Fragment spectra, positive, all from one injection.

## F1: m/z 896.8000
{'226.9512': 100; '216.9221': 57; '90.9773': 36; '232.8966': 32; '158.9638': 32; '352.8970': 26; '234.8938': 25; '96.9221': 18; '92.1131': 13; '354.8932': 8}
Probably not a sample metabolite as such: salt cluster ion, C12H12O24ClNa14+. Estimated probability 0.86. Observed at 164 s.

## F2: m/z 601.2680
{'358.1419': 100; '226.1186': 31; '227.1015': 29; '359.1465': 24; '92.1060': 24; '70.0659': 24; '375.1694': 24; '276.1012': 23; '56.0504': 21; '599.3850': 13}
Low-mass fragments fit 70.0659 C4H8N+. Possible markers: 70.0659 (proline immonium). Observed at 508 s.

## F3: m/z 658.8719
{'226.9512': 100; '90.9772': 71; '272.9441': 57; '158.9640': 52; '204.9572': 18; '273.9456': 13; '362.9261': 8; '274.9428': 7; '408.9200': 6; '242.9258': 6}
Likely inorganic or metal-containing ion. Estimated probability 0.80. Observed at 162 s.

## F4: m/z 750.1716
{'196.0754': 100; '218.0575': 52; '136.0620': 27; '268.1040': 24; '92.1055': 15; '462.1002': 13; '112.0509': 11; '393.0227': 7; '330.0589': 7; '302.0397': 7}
Low-mass fragments fit 112.0509 C4H6N3O+. Observed at 180 s.

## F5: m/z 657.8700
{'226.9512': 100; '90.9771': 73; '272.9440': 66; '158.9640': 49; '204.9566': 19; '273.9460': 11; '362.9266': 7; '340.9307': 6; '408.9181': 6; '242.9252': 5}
Likely inorganic or metal-containing ion. Estimated probability 0.80. Observed at 161 s.

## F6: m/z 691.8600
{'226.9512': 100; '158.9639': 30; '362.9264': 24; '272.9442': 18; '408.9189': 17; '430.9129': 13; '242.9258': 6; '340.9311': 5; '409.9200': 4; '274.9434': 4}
Likely inorganic or metal-containing ion. Estimated probability 0.80. Observed at 161 s.

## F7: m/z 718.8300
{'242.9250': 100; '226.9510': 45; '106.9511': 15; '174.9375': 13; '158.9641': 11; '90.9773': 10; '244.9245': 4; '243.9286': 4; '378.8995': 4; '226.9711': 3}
Probably not a sample metabolite as such: salt cluster ion, C10H10O20Na10K+. Estimated probability 0.83. Observed at 158 s.

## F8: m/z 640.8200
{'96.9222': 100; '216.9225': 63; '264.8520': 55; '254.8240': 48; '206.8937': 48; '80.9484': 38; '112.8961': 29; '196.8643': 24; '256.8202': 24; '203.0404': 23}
Likely inorganic or metal-containing ion. Estimated probability 0.65. Observed at 166 s.

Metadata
Sample origin: Theonella swinhoei
Instrument: Q Exactive
Preparation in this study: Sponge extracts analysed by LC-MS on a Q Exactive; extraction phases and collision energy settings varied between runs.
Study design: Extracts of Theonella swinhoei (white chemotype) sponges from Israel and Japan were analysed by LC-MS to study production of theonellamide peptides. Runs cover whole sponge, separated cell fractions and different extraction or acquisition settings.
Material: sponge tissue
Title: Theonella swinhoei (white chemotype)
